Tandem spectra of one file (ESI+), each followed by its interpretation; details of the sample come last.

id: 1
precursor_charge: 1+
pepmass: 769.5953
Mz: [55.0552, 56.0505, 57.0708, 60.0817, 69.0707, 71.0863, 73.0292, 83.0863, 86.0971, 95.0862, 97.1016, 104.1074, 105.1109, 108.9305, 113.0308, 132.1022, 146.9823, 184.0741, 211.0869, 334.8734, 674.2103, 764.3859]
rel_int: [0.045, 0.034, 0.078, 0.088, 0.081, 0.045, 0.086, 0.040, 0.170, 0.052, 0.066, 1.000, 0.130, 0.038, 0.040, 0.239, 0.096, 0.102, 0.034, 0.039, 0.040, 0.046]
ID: By mass alone: 132.1022 C6H14NO2+, 104.1074 C5H14NO+, 97.1016 C7H13+, 95.0862 C7H11+, 86.0971 C5H12N+, 73.0292 C3H5O2+. Often a marker: 104.1074 (choline); isomers are possible. Formula: undetermined. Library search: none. Eluted at 20.6 min.

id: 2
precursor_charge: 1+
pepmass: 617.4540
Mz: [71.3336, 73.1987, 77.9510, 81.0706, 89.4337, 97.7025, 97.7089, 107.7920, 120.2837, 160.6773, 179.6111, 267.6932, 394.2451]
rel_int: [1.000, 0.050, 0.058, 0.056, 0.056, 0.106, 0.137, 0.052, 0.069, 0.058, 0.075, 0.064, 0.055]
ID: Best ion formula, uncertain: C34H66O7P+. A better scan would help confirm this. Much of the strong signal is not assigned to this ion. Eluted at 20.6 min.

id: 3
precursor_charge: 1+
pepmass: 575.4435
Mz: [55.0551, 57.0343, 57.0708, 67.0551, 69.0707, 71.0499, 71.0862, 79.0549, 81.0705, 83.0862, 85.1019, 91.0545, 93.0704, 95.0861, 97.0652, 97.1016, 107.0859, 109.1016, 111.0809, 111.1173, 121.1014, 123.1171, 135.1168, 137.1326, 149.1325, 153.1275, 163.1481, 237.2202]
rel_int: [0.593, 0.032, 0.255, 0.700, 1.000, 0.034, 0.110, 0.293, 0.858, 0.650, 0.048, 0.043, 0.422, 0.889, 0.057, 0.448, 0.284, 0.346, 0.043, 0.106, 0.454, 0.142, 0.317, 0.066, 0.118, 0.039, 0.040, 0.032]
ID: By mass alone: 137.1326 C10H17+, 123.1171 C9H15+, 121.1014 C9H13+, 111.1173 C8H15+, 109.1016 C8H13+, 107.0859 C8H11+, 97.1016 C7H13+, 97.0652 C6H9O+, 95.0861 C7H11+, 93.0704 C7H9+, 83.0862 C6H11+, 81.0705 C6H9+, 79.0549 C6H7+, 71.0862 C5H11+. Formula: undetermined. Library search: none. Eluted at 20.8 min.

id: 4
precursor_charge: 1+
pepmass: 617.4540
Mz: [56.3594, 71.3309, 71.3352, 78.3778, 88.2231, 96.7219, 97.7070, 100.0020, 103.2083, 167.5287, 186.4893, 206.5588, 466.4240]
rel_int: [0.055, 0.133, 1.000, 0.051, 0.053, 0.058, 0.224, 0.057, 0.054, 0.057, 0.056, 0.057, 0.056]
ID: Best ion formula, uncertain: C34H66O7P+. A better scan would help confirm this. Much of the strong signal is not assigned to this ion. Eluted at 20.8 min.

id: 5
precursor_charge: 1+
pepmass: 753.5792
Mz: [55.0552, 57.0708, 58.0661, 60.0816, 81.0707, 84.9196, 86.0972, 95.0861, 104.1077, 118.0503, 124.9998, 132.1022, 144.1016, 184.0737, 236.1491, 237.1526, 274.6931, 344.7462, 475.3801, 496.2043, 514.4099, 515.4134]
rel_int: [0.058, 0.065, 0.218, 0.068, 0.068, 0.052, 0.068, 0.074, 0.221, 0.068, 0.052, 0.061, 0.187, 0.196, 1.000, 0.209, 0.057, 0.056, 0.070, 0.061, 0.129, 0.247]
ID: By mass alone: 132.1022 C6H14NO2+, 118.0503 C4H8NO3+, 104.1077 C5H14NO+, 95.0861 C7H11+, 86.0972 C5H12N+. Often a marker: 104.1077 (choline); isomers are possible. Formula: undetermined. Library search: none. Eluted at 20.8 min.

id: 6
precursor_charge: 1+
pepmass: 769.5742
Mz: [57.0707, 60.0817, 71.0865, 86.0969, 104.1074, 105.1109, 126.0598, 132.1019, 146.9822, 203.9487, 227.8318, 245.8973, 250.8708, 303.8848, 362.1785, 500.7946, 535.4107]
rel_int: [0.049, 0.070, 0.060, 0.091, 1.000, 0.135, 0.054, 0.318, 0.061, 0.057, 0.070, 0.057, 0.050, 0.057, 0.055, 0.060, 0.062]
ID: By mass alone: 104.1074 C5H14NO+, 86.0969 C5H12N+. Often a marker: 104.1074 (choline); isomers are possible. Formula: undetermined. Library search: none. Eluted at 20.9 min.

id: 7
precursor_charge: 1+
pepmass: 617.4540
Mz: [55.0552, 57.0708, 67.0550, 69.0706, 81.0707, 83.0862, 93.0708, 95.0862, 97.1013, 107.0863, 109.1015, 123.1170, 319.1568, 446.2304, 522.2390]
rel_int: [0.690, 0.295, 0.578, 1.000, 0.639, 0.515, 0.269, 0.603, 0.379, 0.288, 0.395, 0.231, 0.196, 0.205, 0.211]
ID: Tentatively the lipid PA 31:0 (C34H67O8P, [M+H-H2O]+). A better scan would help confirm this. Eluted at 20.9 min.
Assigned peaks: 55.0552: C4H7+ | 57.0708: C4H9+ | 67.0550: C5H7+ | 69.0706: C5H9+ | 81.0707: C6H9+ | 83.0862: C6H11+ | 93.0708: C7H9+ | 95.0862: C7H11+ | 97.1013: C7H13+ | 107.0863: C8H11+ | 109.1015: C8H13+ | 123.1170: C9H15+

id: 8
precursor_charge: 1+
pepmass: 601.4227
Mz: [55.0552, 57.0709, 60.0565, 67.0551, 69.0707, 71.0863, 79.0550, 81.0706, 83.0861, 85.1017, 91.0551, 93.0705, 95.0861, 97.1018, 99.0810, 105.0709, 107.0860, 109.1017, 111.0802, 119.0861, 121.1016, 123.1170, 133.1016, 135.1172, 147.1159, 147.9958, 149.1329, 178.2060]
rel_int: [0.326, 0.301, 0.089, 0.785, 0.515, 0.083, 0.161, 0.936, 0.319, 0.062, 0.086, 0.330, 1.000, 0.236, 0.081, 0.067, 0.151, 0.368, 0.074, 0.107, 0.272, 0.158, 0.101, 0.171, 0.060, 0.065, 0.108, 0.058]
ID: By mass alone: 149.1329 C11H17+, 135.1172 C10H15+, 133.1016 C10H13+, 123.1170 C9H15+, 121.1016 C9H13+, 119.0861 C9H11+, 109.1017 C8H13+, 107.0860 C8H11+, 99.0810 C6H11O+, 97.1018 C7H13+, 95.0861 C7H11+, 93.0705 C7H9+, 85.1017 C6H13+, 83.0861 C6H11+, 81.0706 C6H9+, 79.0550 C6H7+. Formula: undetermined. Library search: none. Eluted at 21.0 min.

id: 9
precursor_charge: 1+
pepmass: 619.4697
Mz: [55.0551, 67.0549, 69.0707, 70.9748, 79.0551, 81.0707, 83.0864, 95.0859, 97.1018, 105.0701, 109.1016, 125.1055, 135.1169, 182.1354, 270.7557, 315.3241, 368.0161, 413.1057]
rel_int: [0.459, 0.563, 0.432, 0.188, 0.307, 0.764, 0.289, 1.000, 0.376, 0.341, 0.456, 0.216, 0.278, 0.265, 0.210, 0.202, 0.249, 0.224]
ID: Tentatively the lipid PA O-31:1 (C34H67O7P, [M+H]+). A better scan would help confirm this. Eluted at 21.1 min.
Assigned peaks: 55.0551: C4H7+ | 67.0549: C5H7+ | 69.0707: C5H9+ | 79.0551: C6H7+ | 81.0707: C6H9+ | 83.0864: C6H11+ | 95.0859: C7H11+ | 97.1018: C7H13+ | 105.0701: C8H9+ | 109.1016: C8H13+ | 135.1169: C10H15+

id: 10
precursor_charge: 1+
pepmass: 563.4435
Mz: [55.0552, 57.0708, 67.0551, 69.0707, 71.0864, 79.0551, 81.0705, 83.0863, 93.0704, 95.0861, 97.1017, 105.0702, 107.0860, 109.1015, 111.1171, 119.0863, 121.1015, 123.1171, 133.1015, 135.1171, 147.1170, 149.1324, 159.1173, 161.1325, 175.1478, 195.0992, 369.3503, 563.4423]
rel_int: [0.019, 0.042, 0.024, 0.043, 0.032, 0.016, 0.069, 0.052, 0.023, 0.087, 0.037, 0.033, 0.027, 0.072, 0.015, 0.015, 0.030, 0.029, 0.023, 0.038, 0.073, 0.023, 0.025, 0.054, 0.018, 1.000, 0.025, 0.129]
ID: Best ion formula, uncertain: C36H60NaO3+. Likely class: Steroids and steroid derivatives. Eluted at 21.1 min.
Chance of each structure for C36H60O3 [M+Na]+: 34% CC(C)CCCC(C)C1CCC2C3CC=C4CC(OC(=O)CCCCCCCC=O)CCC4(C)C3CCC12C | 7% CC(=O)CCCCCCC(=O)OC1CCC2(C)C(=CCC3C2CCC2(C)C(C(C)CCCC(C)C)CCC32)C1 | 59% something else
Assigned peaks: 57.0708: C4H9+ | 69.0707: C5H9+ | 81.0705: C6H9+ | 83.0863: C6H11+ | 95.0861: C7H11+ | 109.1015: C8H13+ | 147.1170: C11H15+ | 161.1325: C12H17+ | 195.0992: C9H16NaO3+ | 563.4423: C36H60NaO3+ precursor

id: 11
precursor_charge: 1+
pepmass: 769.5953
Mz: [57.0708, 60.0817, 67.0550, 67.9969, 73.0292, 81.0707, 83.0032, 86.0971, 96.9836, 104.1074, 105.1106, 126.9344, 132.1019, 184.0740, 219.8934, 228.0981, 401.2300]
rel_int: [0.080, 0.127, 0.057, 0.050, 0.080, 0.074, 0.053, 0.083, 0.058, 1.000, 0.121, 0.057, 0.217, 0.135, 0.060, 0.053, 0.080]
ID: By mass alone: 104.1074 C5H14NO+, 86.0971 C5H12N+. Often a marker: 104.1074 (choline); isomers are possible. Formula: undetermined. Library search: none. Eluted at 21.2 min.

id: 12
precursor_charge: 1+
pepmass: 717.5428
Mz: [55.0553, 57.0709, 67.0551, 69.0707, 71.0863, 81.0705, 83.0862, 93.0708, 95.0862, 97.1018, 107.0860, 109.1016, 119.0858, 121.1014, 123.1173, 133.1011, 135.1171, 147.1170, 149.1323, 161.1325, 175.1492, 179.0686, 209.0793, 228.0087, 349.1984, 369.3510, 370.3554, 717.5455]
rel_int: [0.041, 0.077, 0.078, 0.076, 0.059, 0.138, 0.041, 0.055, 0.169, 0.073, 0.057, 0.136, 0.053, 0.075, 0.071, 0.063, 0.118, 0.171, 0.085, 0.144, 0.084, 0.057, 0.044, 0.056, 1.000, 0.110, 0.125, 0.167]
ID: By mass alone: 147.1170 C11H15+, 135.1171 C10H15+, 123.1173 C9H15+, 121.1014 C9H13+, 119.0858 C9H11+, 109.1016 C8H13+, 107.0860 C8H11+, 97.1018 C7H13+, 95.0862 C7H11+, 81.0705 C6H9+, 71.0863 C5H11+. Formula: undetermined. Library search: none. Eluted at 21.2 min.

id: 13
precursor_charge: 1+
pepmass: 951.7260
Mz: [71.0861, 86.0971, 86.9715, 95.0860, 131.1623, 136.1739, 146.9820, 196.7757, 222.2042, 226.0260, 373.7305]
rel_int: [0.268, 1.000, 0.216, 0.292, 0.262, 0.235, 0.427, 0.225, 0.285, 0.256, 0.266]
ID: By mass alone: 95.0860 C7H11+, 86.0971 C5H12N+, 71.0861 C5H11+. Often a marker: 86.0971 (leucine or isoleucine immonium); isomers are possible. Formula: undetermined. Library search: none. Eluted at 21.3 min.

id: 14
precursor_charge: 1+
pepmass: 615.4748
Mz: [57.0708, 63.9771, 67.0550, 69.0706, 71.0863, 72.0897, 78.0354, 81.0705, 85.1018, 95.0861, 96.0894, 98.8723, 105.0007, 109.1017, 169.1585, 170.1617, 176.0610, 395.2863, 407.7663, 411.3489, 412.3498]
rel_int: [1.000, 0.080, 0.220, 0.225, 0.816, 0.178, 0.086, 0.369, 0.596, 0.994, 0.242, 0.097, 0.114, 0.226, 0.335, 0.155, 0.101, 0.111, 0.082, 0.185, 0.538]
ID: By mass alone: 109.1017 C8H13+, 95.0861 C7H11+, 85.1018 C6H13+, 81.0705 C6H9+, 71.0863 C5H11+, 69.0706 C5H9+. Formula: undetermined. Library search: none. Eluted at 21.3 min.

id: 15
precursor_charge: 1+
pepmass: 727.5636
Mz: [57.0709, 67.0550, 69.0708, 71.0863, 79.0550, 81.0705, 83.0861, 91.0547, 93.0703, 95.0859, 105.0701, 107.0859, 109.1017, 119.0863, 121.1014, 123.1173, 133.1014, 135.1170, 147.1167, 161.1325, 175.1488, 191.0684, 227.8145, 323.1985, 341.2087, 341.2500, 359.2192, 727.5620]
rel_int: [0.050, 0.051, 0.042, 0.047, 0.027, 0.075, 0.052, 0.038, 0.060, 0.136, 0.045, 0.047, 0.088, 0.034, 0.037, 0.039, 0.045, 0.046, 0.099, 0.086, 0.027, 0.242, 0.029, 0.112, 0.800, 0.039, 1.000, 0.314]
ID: Best ion formula, uncertain: C47H76NaO4+. Eluted at 21.4 min.

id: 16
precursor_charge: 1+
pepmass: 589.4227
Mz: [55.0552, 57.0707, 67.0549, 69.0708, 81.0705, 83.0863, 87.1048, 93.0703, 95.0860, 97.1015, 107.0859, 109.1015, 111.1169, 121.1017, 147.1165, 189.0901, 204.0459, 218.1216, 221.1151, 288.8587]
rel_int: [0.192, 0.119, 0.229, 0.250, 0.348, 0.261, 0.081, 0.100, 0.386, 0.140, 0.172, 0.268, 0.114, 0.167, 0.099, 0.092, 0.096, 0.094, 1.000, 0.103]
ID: Best ion formula, uncertain: C32H62O7P+. A better scan would help confirm this. Eluted at 21.4 min.
Assigned peaks: 55.0552: C4H7+ | 57.0707: C4H9+ | 67.0549: C5H7+ | 69.0708: C5H9+ | 81.0705: C6H9+ | 83.0863: C6H11+ | 93.0703: C7H9+ | 95.0860: C7H11+ | 97.1015: C7H13+ | 107.0859: C8H11+ | 109.1015: C8H13+ | 111.1169: C8H15+ | 121.1017: C9H13+ | 147.1165: C11H15+

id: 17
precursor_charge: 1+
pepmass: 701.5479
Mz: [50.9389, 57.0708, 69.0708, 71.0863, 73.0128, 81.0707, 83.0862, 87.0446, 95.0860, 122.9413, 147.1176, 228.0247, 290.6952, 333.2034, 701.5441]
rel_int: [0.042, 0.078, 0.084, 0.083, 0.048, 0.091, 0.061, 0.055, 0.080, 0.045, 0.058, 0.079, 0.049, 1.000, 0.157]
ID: Best ion formula, uncertain: C45H74NaO4+. Eluted at 21.5 min.

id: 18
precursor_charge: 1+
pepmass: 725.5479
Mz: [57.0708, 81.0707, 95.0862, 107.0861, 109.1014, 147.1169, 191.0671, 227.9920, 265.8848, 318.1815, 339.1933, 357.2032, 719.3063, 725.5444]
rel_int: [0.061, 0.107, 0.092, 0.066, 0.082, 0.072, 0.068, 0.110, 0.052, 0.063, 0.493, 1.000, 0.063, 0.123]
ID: By mass alone: 109.1014 C8H13+, 107.0861 C8H11+, 95.0862 C7H11+. Formula: undetermined. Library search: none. Eluted at 21.5 min.

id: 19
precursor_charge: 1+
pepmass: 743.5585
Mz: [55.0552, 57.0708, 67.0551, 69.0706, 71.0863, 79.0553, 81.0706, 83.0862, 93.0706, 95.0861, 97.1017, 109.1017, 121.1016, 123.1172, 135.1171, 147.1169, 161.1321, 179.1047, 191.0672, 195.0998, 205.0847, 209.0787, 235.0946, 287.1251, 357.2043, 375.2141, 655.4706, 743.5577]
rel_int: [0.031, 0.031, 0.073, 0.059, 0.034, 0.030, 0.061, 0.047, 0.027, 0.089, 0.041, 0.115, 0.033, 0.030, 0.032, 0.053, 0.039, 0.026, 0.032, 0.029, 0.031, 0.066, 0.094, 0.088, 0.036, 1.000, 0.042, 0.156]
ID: By mass alone: 109.1017 C8H13+, 95.0861 C7H11+, 81.0706 C6H9+, 69.0706 C5H9+. Formula: undetermined. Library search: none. Eluted at 21.5 min.

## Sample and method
Organism or sample type: Homo sapiens
Instrument: Q Exactive Plus
Study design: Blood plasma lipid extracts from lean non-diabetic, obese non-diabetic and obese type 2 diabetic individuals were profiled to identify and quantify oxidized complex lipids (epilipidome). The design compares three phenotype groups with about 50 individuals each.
Extract: MTBE/methanol
Material: blood plasma
Study: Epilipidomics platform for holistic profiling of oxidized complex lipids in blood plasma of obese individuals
